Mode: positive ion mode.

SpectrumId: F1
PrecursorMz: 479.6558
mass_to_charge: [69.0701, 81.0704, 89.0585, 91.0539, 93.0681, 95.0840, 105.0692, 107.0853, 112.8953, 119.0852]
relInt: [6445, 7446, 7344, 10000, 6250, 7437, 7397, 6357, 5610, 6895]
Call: Small ions: 119.0852 C9H11+, 107.0853 C8H11+, 91.0539 C7H7+, 69.0701 C5H9+. Possible markers: 91.0539 (benzyl or tropylium). Formula: undetermined. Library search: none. Retention time: 666 s.

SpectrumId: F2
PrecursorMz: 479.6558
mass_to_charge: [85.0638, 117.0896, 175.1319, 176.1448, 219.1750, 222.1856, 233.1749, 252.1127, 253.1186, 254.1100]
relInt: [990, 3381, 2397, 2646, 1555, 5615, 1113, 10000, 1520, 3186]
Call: Formula: undetermined. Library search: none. Retention time: 667 s.

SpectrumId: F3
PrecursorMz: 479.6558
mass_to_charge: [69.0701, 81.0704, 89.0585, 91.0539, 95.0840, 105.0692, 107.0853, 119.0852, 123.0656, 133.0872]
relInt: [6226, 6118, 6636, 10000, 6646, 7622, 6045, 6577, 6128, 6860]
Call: Small ions: 123.0656 C4H11O4+, 119.0852 C9H11+, 107.0853 C8H11+, 91.0539 C7H7+, 69.0701 C5H9+. Possible markers: 91.0539 (benzyl or tropylium). Formula: undetermined. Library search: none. Retention time: 667 s.

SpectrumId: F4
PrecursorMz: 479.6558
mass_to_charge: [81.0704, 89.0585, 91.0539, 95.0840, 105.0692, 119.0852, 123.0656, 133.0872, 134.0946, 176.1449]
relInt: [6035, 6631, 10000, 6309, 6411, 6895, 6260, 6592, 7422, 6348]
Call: Small ions: 123.0656 C4H11O4+, 119.0852 C9H11+, 91.0539 C7H7+. Possible markers: 91.0539 (benzyl or tropylium). Formula: undetermined. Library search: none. Retention time: 667 s.

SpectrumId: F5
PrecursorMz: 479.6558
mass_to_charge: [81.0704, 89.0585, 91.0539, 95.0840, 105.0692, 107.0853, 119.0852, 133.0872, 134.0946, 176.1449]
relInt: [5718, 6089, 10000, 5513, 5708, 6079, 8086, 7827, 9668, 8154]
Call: Small ions: 119.0852 C9H11+, 107.0853 C8H11+, 91.0539 C7H7+. Possible markers: 91.0539 (benzyl or tropylium). Formula: undetermined. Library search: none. Retention time: 668 s.

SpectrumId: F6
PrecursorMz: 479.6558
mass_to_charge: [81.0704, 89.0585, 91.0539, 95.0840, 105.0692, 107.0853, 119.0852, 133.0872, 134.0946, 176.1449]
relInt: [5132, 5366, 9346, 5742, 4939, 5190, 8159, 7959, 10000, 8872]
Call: Small ions: 119.0852 C9H11+, 107.0853 C8H11+, 91.0539 C7H7+. Possible markers: 91.0539 (benzyl or tropylium). Formula: undetermined. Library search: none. Retention time: 668 s.

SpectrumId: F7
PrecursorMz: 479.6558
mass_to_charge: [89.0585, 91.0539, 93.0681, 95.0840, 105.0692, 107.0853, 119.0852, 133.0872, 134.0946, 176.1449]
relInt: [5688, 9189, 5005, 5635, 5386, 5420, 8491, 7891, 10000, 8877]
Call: Small ions: 119.0852 C9H11+, 107.0853 C8H11+, 91.0539 C7H7+. Possible markers: 91.0539 (benzyl or tropylium). Formula: undetermined. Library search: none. Retention time: 669 s.

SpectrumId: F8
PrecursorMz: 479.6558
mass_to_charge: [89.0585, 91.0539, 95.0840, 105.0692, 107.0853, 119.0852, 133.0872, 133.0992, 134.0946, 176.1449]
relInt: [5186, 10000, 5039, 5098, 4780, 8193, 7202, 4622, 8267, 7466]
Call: Small ions: 119.0852 C9H11+, 107.0853 C8H11+, 91.0539 C7H7+. Possible markers: 91.0539 (benzyl or tropylium). Formula: undetermined. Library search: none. Retention time: 669 s.

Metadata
Study organism: Water
Method: in-house method, reversed-phase LC-HRMS
Material: river water passive sampler extract
